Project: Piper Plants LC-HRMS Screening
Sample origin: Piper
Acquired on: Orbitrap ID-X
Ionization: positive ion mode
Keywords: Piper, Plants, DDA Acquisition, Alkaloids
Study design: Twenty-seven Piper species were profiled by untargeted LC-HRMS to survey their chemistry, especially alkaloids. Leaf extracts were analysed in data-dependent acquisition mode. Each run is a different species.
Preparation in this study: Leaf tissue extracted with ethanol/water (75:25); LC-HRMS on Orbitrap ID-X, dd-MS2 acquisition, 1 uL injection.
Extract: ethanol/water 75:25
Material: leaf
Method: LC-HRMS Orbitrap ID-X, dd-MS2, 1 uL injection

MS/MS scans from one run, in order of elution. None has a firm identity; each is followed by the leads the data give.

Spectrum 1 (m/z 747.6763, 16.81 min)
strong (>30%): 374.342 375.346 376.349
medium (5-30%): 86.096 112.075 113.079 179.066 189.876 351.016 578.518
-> Tentative composition C50H87N2O2+. This ion alone may not settle the call.

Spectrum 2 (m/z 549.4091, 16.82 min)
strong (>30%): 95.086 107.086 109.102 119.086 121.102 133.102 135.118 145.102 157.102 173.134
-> The ion is C40H53O+. This ion alone may not settle the call.

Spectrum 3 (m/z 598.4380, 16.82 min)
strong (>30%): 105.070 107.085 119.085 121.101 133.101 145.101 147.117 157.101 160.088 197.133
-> By mass alone: 157.101 C12H13+, 147.117 C11H15+, 145.101 C11H13+, 133.101 C10H13+, 121.101 C9H13+, 119.085 C9H11+, 107.085 C8H11+, 105.070 C8H9+.

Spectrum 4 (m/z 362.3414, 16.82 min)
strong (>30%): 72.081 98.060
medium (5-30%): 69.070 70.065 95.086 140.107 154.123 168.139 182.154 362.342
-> A weak lead: FA 20:2 amide of pyrrolidine, C24H43NO, [M+H]+.
Fragment ions: 362.342: C24H44NO+ (precursor) | 182.154: C11H20NO+ | 168.139: C10H18NO+ | 154.123: C9H16NO+ | 140.107: C8H14NO+ | 98.060: C5H8NO+ | 95.086: C7H11+ | 72.081: C4H10N+ | 70.065: C4H8N+ | 69.070: C5H9+

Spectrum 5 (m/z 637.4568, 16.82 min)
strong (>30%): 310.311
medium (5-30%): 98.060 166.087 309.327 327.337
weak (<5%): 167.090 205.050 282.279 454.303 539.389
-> Tentative composition C39H61N2O5+. A better scan would help confirm this.
Fragment ions: 327.337: C20H43N2O+ | 310.311: C20H40NO+ | 309.327: C20H41N2+ | 166.087: C9H12NO2+ | 98.060: C5H8NO+

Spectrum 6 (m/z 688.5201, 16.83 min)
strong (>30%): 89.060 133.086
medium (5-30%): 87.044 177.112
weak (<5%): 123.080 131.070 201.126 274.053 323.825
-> Likely formula C34H70O12 ([M+NH4]+, ion C34H74NO12+). Likely class: Organooxygen compounds.
Possible structures for C34H70O12 [M+NH4]+ (probability): CCCCCCCCCCCCOCCOCCOCCOCCOCCOCCOCCOCCOCCOCCOCCO (0.19) | CCCCCCCCCCC(C)OCCOCCOCCOCCOCCOCCOCCOCCOCCOCCOCCO (in silico) (0.04) | other (0.77)
Fragment ions: 177.112: C8H17O4+ | 133.086: C6H13O3+ | 123.080: C8H11O+ | 89.060: C4H9O2+ | 87.044: C4H7O2+

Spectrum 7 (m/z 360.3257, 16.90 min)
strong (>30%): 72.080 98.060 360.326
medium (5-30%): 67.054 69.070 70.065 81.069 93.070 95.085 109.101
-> A weak lead: FA 20:3 amide of pyrrolidine, C24H41NO, [M+H]+.
Fragment ions: 360.326: C24H42NO+ (precursor) | 109.101: C8H13+ | 98.060: C5H8NO+ | 95.085: C7H11+ | 93.070: C7H9+ | 81.069: C6H9+ | 72.080: C4H10N+ | 70.065: C4H8N+ | 69.070: C5H9+ | 67.054: C5H7+

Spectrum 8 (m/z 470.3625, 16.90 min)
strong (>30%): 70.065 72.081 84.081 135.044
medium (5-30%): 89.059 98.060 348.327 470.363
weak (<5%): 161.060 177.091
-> Formula candidates: C30H48NO3+ 0.82. Under C30H48NO3+: fragment formulas: 348.327 C23H42NO+, 135.044 C8H7O2+, 98.060 C5H8NO+, 84.081 C5H10N+, 72.081 C4H10N+, 70.065 C4H8N+.

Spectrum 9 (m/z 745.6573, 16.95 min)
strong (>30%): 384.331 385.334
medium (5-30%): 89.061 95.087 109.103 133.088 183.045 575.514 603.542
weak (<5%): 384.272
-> The ion is C48H86N2NaO2+. This ion alone may not settle the call.

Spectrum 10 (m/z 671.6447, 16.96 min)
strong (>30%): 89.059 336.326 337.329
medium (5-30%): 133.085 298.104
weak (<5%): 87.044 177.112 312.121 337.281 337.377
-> Tentative composition C44H83N2O2+. This ion alone may not settle the call.
Fragment ions: 336.326: C22H42NO+ | 87.044: C4H7O2+

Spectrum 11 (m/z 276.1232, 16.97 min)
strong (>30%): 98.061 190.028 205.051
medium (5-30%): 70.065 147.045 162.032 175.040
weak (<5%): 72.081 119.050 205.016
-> Likely formula C15H17NO4 ([M+H]+, ion C15H18NO4+).

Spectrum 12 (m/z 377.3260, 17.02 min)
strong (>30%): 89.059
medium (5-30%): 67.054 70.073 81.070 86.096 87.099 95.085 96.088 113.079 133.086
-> By mass alone: 133.086 C6H13O3+, 95.085 C7H11+, 89.059 C4H9O2+, 86.096 C5H12N+, 81.070 C6H9+, 67.054 C5H7+. Commonly read as 133.086 (polyethylene glycol unit), 89.059 (polyethylene glycol unit), 86.096 (leucine or isoleucine immonium), though other structures fit.

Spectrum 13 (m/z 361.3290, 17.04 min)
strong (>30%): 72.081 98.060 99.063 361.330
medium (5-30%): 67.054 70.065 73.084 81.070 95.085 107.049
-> A weak lead: FA 20:3 amide of pyrrolidine, C24H41NO, [M+H]+. The selected precursor is its M+1 isotope peak.

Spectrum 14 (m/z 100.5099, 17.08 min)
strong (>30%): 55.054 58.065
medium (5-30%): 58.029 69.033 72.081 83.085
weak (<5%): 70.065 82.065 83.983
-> No confident match or formula.

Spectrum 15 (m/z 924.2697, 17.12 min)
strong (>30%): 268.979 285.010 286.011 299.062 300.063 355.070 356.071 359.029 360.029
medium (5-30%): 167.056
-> Reads as siloxane background ion.
